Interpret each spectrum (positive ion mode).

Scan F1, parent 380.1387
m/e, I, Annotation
69.0699, 4, 
91.0541, 53, C7H7+
107.0490, 16, C7H7O+
119.0854, 5, 
132.0806, 100, C9H10N+
133.0645, 4, C9H9O+
133.0841, 6, 
161.1323, 4, 
168.1016, 6, 
189.1270, 24, 
240.0857, 3, 
268.0808, 5, 
323.1171, 16, C22H15N2O+ (loss of C2H3NO)
380.1387, 97, C24H18N3O2+ (precursor)
Result: Tentatively Benzomalvin B, CN1C(=O)c2ccccc2-n2c(nc3ccccc3c2=O)C1=Cc1ccccc1 (C24H17N3O2, [M+H]+). Estimated probability 0.69. Retention time: 462 s.
Possible structures for C24H17N3O2 [M+H]+ (probability): Benzomalvin B, CN1C(=O)c2ccccc2-n2c(nc3ccccc3c2=O)C1=Cc1ccccc1 (0.69); none of these (0.31)

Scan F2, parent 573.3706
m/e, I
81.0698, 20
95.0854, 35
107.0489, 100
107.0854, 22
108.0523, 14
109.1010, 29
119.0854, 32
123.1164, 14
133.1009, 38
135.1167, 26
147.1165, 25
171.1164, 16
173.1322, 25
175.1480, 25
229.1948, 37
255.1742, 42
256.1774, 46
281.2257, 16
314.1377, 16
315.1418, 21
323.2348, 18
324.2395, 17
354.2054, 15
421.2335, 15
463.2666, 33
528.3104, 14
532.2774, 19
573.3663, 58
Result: Fragments with one fitting formula: 173.1322 C13H17+, 171.1164 C13H15+, 147.1165 C11H15+, 135.1167 C10H15+, 133.1009 C10H13+, 123.1164 C9H15+, 119.0854 C9H11+, 109.1010 C8H13+, 107.0854 C8H11+, 107.0489 C7H7O+, 95.0854 C7H11+, 81.0698 C6H9+. Ranked ion formulas (unconfirmed): C33H53N2O4S+ (96% of fragment height). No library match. Retention time: 470 s.

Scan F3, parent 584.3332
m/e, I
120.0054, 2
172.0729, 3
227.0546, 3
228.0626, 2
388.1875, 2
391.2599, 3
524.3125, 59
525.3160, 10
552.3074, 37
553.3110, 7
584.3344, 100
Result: Neutral losses: CH4O to 552.3074, C2H4O2 to 524.3125. No confident formula. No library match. Retention time: 474 s.

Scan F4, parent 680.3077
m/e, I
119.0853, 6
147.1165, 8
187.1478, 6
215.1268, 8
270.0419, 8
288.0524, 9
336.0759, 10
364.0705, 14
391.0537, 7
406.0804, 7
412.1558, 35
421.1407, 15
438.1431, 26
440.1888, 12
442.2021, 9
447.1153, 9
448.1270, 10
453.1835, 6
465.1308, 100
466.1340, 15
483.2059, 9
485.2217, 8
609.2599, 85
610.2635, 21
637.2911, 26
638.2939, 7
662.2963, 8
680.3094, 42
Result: Fragments with one fitting formula: 147.1165 C11H15+, 119.0853 C9H11+. No confident formula. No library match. Retention time: 457 s.

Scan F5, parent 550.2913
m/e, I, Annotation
107.0488, 1, C7H7O+
107.0851, 1, C8H11+
109.1004, 1, C8H13+
119.0855, 1, C9H11+
148.0002, 4, C5H3NNaO3+
214.0469, 7, C10H9NNaO3+
359.2343, 2, C24H32NaO+
374.1721, 1, C22H25NNaO3+
425.2811, 1, C29H38NaO+
442.2343, 19, C27H33NNaO3+
443.2384, 4, 
444.2509, 5, 
550.2919, 100, C34H41NNaO4+ (precursor)
Result: Tentative composition C34H41NNaO4+. Another ion of the same compound would help confirm this. Estimated probability 0.76. Retention time: 461 s.

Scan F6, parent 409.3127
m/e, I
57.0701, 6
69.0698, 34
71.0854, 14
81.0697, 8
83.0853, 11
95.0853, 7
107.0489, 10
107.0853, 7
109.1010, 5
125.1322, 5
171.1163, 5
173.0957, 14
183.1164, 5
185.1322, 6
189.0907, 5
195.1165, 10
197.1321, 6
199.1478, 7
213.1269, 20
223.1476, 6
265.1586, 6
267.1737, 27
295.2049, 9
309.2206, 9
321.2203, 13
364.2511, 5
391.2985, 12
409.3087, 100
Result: Fragments with one fitting formula: 171.1163 C13H15+, 125.1322 C9H17+, 109.1010 C8H13+, 107.0853 C8H11+, 107.0489 C7H7O+, 95.0853 C7H11+, 83.0853 C6H11+, 81.0697 C6H9+, 71.0854 C5H11+, 69.0698 C5H9+, 57.0701 C4H9+. No confident formula. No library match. Retention time: 460 s.

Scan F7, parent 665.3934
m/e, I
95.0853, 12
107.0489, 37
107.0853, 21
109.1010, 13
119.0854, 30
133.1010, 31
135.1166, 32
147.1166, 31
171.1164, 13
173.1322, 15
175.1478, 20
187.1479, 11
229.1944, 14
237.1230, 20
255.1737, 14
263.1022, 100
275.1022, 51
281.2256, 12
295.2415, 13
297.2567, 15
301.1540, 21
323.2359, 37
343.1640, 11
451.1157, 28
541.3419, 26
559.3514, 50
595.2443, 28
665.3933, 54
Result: Fragments with one fitting formula: 173.1322 C13H17+, 171.1164 C13H15+, 147.1166 C11H15+, 135.1166 C10H15+, 133.1010 C10H13+, 119.0854 C9H11+, 109.1010 C8H13+, 107.0853 C8H11+, 107.0489 C7H7O+, 95.0853 C7H11+. Ranked ion formulas (unconfirmed): C42H53N2O5+ (90% of fragment height). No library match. Retention time: 480 s.

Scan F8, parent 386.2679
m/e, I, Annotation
62.0602, 5, C2H8NO+
69.0698, 5, C5H9+
95.0853, 10, C7H11+
107.0853, 5, C8H11+
119.0852, 8, C9H11+
121.1009, 5, 
133.1009, 10, C10H13+
135.1166, 6, C10H15+
147.1163, 7, C11H15+
149.1321, 5, C11H17+
170.1172, 50, C9H16NO2+
173.1321, 32, C13H17+
175.1478, 13, C13H19+
182.1172, 7, C10H16NO2+
187.1478, 5, C14H19+
189.1634, 8, C14H21+
191.1790, 18, C14H23+
196.0963, 9, C10H14NO3+
196.1329, 26, C11H18NO2+
199.1477, 9, C15H19+
214.1069, 100, 
215.1103, 6, 
217.1583, 5, C15H21O+
311.1875, 5, 
358.2735, 5, C23H36NO2+ (loss of CO)
368.2574, 57, C24H34NO2+ (loss of H2O)
369.2607, 9, 
386.2676, 92, C24H36NO3+ (precursor)
Result: C24H36NO3+; most likely C24H35NO3 as [M+H]+. No structure assigned. Estimated probability 0.91. Retention time: 464 s.

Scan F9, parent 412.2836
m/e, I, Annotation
69.0698, 5, C5H9+
81.0697, 4, 
95.0853, 5, C7H11+
97.0646, 5, C6H9O+
109.1010, 6, C8H13+
119.0853, 5, C9H11+
143.0852, 10, C11H11+
149.0740, 8, 
161.1322, 4, C12H17+
170.1172, 17, C9H16NO2+
182.1172, 73, C10H16NO2+
183.1204, 5, 
196.0963, 10, C10H14NO3+
196.1330, 8, C11H18NO2+
199.1478, 4, 
201.1633, 6, C15H21+
213.1633, 15, C16H21+
214.1069, 100, 
215.1103, 7, 
217.1945, 8, C16H25+
224.1640, 7, C13H22NO2+
225.1634, 10, C17H21+
231.1739, 10, C16H23O+
243.1737, 4, C17H23O+
384.2889, 8, C25H38NO2+ (loss of CO)
394.2733, 23, C26H36NO2+ (loss of H2O)
395.2772, 5, 
412.2832, 51, C26H38NO3+ (precursor)
Result: The ion is C26H38NO3+. Estimated probability 0.99. Retention time: 465 s.

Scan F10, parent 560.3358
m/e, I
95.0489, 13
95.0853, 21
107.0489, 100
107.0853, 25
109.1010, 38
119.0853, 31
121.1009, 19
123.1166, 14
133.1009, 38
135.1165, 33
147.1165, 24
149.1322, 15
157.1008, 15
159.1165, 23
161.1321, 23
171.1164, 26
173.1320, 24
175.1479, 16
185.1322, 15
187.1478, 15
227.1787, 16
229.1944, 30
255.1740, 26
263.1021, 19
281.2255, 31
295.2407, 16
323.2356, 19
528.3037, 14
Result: Ranked ion formulas (unconfirmed): C35H46NO5+ (96% of fragment height). Under C35H46NO5+: fragments: 323.2356 C23H31O+, 295.2407 C22H31+, 281.2255 C21H29+, 255.1740 C18H23O+, 229.1944 C17H25+, 227.1787 C17H23+, 187.1478 C14H19+, 185.1322 C14H17+, 175.1479 C13H19+, 173.1320 C13H17+, 171.1164 C13H15+, 161.1321 C12H17+, 159.1165 C12H15+, 157.1008 C12H13+, 149.1322 C11H17+, 147.1165 C11H15+, 135.1165 C10H15+, 133.1009 C10H13+, 123.1166 C9H15+, 119.0853 C9H11+, 109.1010 C8H13+, 107.0853 C8H11+, 107.0489 C7H7O+, 95.0853 C7H11+, 95.0489 C6H7O+. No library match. Retention time: 466 s.

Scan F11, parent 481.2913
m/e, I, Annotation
355.2234, 29, C21H32NaO3+
356.2268, 4, 
396.2497, 1, 
481.2912, 100, C28H42NaO5+ (precursor)
Result: C28H42NaO5+; most likely C28H42O5 as [M+Na]+. No structure assigned. Class: Prenol lipids. Estimated probability 0.84. Retention time: 477 s.
Possible structures for C28H42O5 [M+Na]+ (probability): Chaxine B, CC(C)C(C)C=CC(C)C1CCC2C(=CC(=O)OC3(C)CCC(O)CC3=O)C(=O)CCC21C (0.30); CC(C)C(C)C=CC(C)C1CCC2C(=CC(=O)OC3CCC(C)(O)C(=O)C3)C(=O)CCC21C (0.05); none of these (0.65)

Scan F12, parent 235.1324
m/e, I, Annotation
57.0701, 7, C4H9+
105.0696, 6, C8H9+
119.0853, 8, C9H11+
123.0801, 5, C8H11O+
131.0852, 6, C10H11+
133.1010, 5, C10H13+
139.0386, 9, C7H7O3+ (loss of C7H12)
142.0774, 6, C11H10+•
144.0932, 5, C11H12+•
147.0800, 5, C10H11O+ (loss of C4H8O2)
147.1164, 10, C11H15+ (loss of C3H4O3)
157.1008, 15, C12H13+ (loss of C2H6O3)
159.1164, 15, C12H15+ (loss of C2H4O3)
161.0956, 9, C11H13O+ (loss of C3H6O2)
175.0750, 8, C11H11O2+ (loss of C3H8O)
175.1112, 18, C12H15O+ (loss of C2H4O2)
176.1189, 6, C12H16O+•
179.1061, 14, C11H15O2+ (loss of C3H4O)
185.0957, 12, C13H13O+ (loss of CH6O2)
189.0908, 9, C12H13O2+ (loss of C2H6O)
189.1269, 14, C13H17O+ (loss of CH2O2)
191.0698, 15, C11H11O3+ (loss of C3H8)
191.1425, 7, C13H19O+ (loss of CO2)
193.1219, 8, C12H17O2+ (loss of C2H2O)
203.1061, 12, C13H15O2+ (loss of CH4O)
207.1375, 5, C13H19O2+ (loss of CO)
217.0854, 23, 
235.1331, 100, C14H19O3+ (precursor)
Result: C14H19O3+; most likely C14H18O3 as [M+H]+. No structure assigned. Class: Pyrans. Estimated probability 0.89. Retention time: 459 s.
Possible structures for C14H18O3 [M+H]+ (probability): Phomenin B, CC=C(C)C=C(C)c1cc(OC)c(C)c(=O)o1 (0.28); CC=C(C)C=C(C)c1oc(=O)cc(OC)c1C (0.14); CCC=C(C)C=Cc1cc(OC)c(C)c(=O)o1 (0.04); none of these (0.54)

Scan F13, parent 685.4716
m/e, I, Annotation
86.0962, 14, C5H12N+
100.1119, 37, C6H14N+
186.1485, 9, C10H20NO2+
196.1329, 40, C11H18NO2+
200.1641, 20, C11H22NO2+
210.1484, 100, C12H20NO2+
211.1518, 6, 
214.1433, 25, C11H20NO3+
228.1589, 48, C12H22NO3+
229.1623, 3, 
314.1953, 9, C16H28NO5+
328.2109, 13, C17H30NO5+
441.2947, 5, C23H41N2O6+
541.3475, 7, C28H49N2O8+
668.4460, 19, C35H62N3O9+ (loss of NH3)
669.4502, 4, 
Result: C35H65N4O9+; most likely C35H61N3O9 as [M+NH4]+. No structure assigned. Estimated probability 1.00. Retention time: 475 s.
Possible structures for C35H61N3O9 [M+NH4]+ (probability): Enniatin A1, CCC(C)C1C(=O)OC(C(C)C)C(=O)N(C)C(C(C)CC)C(=O)OC(C(C)C)C(=O)N(C)C(C(C)C)C(=O)OC(C(C)C)C(=O)N1C (0.10); CCC(C)C1C(=O)OC(C(C)C)C(=O)N(C)C(CC(C)C)C(=O)OC(C(C)C)C(=O)N(C)C(C(C)C)C(=O)OC(C(C)C)C(=O)N1C (0.03); none of these (0.87)

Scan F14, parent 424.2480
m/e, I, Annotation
69.0699, 8, C5H9+
81.0697, 6, C6H9+
102.0912, 12, C5H12NO+
105.0697, 9, C8H9+
107.0490, 29, C7H7O+
107.0854, 6, C8H11+
109.1011, 6, C8H13+
119.0853, 10, C9H11+
126.0183, 8, C5H4NO3+
133.1010, 17, C10H13+
134.1043, 7, 
147.1166, 9, C11H15+
173.1323, 12, C13H17+
174.1357, 8, 
175.1479, 100, C13H19+
176.1511, 10, 
215.1426, 15, C15H19O+
216.1461, 15, 
217.1584, 61, C15H21O+
218.1619, 6, 
229.1582, 15, C16H21O+
283.2629, 6, 
284.2663, 12, 
340.3201, 13, 
341.3235, 46, 
342.3265, 8, 
407.2203, 8, C26H31O4+ (loss of NH3)
424.2422, 19, 
Result: Tentative composition C26H34NO4+. Estimated probability 0.57. Retention time: 476 s.
Possible structures for C26H33NO4 [M+H]+ (probability): CC12CCC(O)CC1=CCC1C2CCC2(C)C(O)C(=Cc3ccc([N+](=O)[O-])cc3)CC12 (0.07); CC1(C(=O)O)CCC2C(CCC3CC(O)CCC32C)C1C=C1Nc2ccccc2C1=O (0.05); C=CC1(C)C=C2CCC3C(C)(C(=O)Oc4ccc([N+](=O)[O-])cc4)CCCC3(C)C2CC1 (0.04); CC(C)=C1C=C2CCC3C(C)(C(=O)Oc4ccc([N+](=O)[O-])cc4)CCCC3(C)C2CC1 (0.03); none of these (0.81)

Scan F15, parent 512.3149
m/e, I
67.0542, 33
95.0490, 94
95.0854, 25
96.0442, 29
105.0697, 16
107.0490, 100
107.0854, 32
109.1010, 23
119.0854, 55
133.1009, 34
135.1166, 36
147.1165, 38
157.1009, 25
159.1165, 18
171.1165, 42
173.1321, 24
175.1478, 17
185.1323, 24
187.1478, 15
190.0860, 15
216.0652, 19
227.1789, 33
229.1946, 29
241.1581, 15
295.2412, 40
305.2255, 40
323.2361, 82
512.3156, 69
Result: Ranked ion formulas (unconfirmed): C34H42NO3+ (100% of fragment height). Under C34H42NO3+: main product ions: 323.2361 C23H31O+, 305.2255 C23H29+, 295.2412 C22H31+, 241.1581 C17H21O+, 229.1946 C17H25+, 227.1789 C17H23+, 216.0652 C12H10NO3+, 190.0860 C11H12NO2+, 187.1478 C14H19+, 185.1323 C14H17+, 175.1478 C13H19+, 173.1321 C13H17+, 171.1165 C13H15+, 159.1165 C12H15+, 157.1009 C12H13+, 147.1165 C11H15+, 135.1166 C10H15+, 133.1009 C10H13+, 119.0854 C9H11+, 109.1010 C8H13+, 107.0854 C8H11+, 107.0490 C7H7O+, 105.0697 C8H9+, 96.0442 C5H6NO+, 95.0854 C7H11+, 95.0490 C6H7O+, 67.0542 C5H7+. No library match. Retention time: 477 s.

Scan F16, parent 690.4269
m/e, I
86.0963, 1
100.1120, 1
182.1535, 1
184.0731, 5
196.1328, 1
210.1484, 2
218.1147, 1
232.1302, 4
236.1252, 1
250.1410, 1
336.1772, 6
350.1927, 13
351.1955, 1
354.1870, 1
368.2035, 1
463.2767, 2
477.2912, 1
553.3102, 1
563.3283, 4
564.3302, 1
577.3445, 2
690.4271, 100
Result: Fragments with one fitting formula: 100.1120 C6H14N+, 86.0963 C5H12N+. Ranked ion formulas (unconfirmed): C35H61N3NaO9+ (100% of fragment height). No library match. Retention time: 479 s.

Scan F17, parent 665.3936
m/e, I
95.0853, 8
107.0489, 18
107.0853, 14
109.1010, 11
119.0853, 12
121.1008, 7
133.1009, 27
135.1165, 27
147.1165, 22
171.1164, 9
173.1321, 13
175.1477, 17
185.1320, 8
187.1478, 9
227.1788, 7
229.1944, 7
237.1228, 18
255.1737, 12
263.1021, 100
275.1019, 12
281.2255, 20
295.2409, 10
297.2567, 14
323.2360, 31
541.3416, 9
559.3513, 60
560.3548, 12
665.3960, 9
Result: Fragments with one fitting formula: 173.1321 C13H17+, 171.1164 C13H15+, 147.1165 C11H15+, 135.1165 C10H15+, 133.1009 C10H13+, 119.0853 C9H11+, 109.1010 C8H13+, 107.0853 C8H11+, 107.0489 C7H7O+, 95.0853 C7H11+. Ranked ion formulas (unconfirmed): C42H53N2O5+ (96% of fragment height). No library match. Retention time: 465 s.

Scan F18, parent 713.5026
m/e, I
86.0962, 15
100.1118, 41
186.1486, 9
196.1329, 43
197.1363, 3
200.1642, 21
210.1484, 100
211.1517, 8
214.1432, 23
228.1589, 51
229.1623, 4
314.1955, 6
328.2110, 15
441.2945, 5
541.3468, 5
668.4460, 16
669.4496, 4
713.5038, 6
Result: Neutral losses: C2H7N to 668.4460. Fragments with one fitting formula: 100.1118 C6H14N+, 86.0962 C5H12N+. No confident formula. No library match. Retention time: 469 s.

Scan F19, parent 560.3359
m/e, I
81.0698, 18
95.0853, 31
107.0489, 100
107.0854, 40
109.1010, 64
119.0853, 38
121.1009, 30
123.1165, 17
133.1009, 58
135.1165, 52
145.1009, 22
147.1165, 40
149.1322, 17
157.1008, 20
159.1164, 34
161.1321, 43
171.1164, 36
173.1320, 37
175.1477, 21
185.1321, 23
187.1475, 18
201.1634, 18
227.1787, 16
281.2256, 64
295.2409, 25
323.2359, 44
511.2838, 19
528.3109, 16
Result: Neutral losses: CH4O to 528.3109. Ranked ion formulas (unconfirmed): C35H46NO5+ (100% of fragment height). Under C35H46NO5+: fragment formulas: 528.3109 C34H42NO4+, 511.2838 C34H39O4+, 323.2359 C23H31O+, 295.2409 C22H31+, 281.2256 C21H29+, 227.1787 C17H23+, 201.1634 C15H21+, 187.1475 C14H19+, 185.1321 C14H17+, 175.1477 C13H19+, 173.1320 C13H17+, 171.1164 C13H15+, 161.1321 C12H17+, 159.1164 C12H15+, 157.1008 C12H13+, 149.1322 C11H17+, 147.1165 C11H15+, 145.1009 C11H13+, 135.1165 C10H15+, 133.1009 C10H13+, 123.1165 C9H15+, 119.0853 C9H11+, 109.1010 C8H13+, 107.0854 C8H11+, 107.0489 C7H7O+, 95.0853 C7H11+, 81.0698 C6H9+. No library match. Retention time: 455 s.

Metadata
Sample origin: Alternaria
Acquired on: Q Exactive
Study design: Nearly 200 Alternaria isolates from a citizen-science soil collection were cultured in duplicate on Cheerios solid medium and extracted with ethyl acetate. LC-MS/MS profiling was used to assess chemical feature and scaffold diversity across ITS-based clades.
Extract: ethyl acetate
Time: 3 weeks
Method: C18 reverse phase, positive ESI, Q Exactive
Material: fungal culture extract
Data set: Chemical and Genetic Fungal Diversity
